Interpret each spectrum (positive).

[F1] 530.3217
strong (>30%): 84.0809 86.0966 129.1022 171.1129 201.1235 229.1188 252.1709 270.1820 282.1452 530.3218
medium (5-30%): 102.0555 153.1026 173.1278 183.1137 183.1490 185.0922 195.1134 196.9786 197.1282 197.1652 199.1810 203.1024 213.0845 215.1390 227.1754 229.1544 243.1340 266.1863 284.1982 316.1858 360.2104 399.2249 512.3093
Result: C24H44N5O8+; most likely C24H43N5O8 as [M+H]+. No structure assigned. A better scan would help confirm this. Estimated probability 0.77. Retention 2.3 min.
Peak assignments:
- 530.3218 C24H44N5O8+ (precursor)
- 512.3093 C24H42N5O7+ (loss of H2O)
- 399.2249 C18H31N4O6+
- 360.2104 C11H30N5O8+
- 316.1858 C14H26N3O5+
- 282.1452 C13H20N3O4+
- 270.1820 C13H24N3O3+
- 266.1863 C14H24N3O2+
- 252.1709 C13H22N3O2+
- 243.1340 C11H19N2O4+
- 229.1544 C11H21N2O3+
- 229.1188 C10H17N2O4+
- 227.1754 C12H23N2O2+
- 215.1390 C10H19N2O3+
- 203.1024 C8H15N2O4+
- 201.1235 C9H17N2O3+
- 199.1810 C11H23N2O+
- 197.1652 C11H21N2O+
- 197.1282 C10H17N2O2+
- 195.1134 C10H15N2O2+
- 185.0922 C8H13N2O3+
- 183.1490 C10H19N2O+
- 183.1137 C9H15N2O2+
- 173.1278 C8H17N2O2+
- 171.1129 C8H15N2O2+
- 153.1026 C8H13N2O+
- 129.1022 C6H13N2O+
- 102.0555 C4H8NO2+
- 86.0966 C5H12N+
- 84.0809 C5H10N+

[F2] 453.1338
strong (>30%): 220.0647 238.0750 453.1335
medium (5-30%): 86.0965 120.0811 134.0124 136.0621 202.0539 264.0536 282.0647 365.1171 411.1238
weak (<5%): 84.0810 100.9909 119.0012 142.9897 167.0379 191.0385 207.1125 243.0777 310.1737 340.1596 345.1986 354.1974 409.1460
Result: By mass alone: 136.0621 C5H6N5+, 120.0811 C8H10N+, 86.0965 C5H12N+. Formula: undetermined. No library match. Retention 2.3 min.

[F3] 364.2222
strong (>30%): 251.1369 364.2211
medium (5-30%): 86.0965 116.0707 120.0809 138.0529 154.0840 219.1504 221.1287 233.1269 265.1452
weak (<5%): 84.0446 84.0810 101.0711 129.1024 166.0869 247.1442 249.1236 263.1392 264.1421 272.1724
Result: [M+Na]+ of C17H31N3O4; probably diprotin A, CCC(C)C(N)C(=O)N1CCCC1C(=O)NC(C(=O)O)C(C)CC or a near isomer. This ion alone may not settle the call. Estimated probability 0.73. Retention 2.3 min.
Peak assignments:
- 364.2211 C17H31N3NaO4+ (precursor)
- 263.1392 C14H19N2O3+
- 251.1369 C11H20N2NaO3+
- 247.1442 C14H19N2O2+
- 233.1269 C11H18N2NaO2+
- 221.1287 C12H17N2O2+
- 219.1504 C13H19N2O+
- 154.0840 C6H13NNaO2+
- 138.0529 C5H9NNaO2+
- 129.1024 C6H13N2O+
- 120.0809 C8H10N+
- 116.0707 C5H10NO2+
- 101.0711 C4H9N2O+
- 86.0965 C5H12N+
- 84.0810 C5H10N+

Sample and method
Organism or sample type: Bacillus subtilis
Acquired on: Q Exactive
Data set: Bacillus-Fungus interaction IV
Tags: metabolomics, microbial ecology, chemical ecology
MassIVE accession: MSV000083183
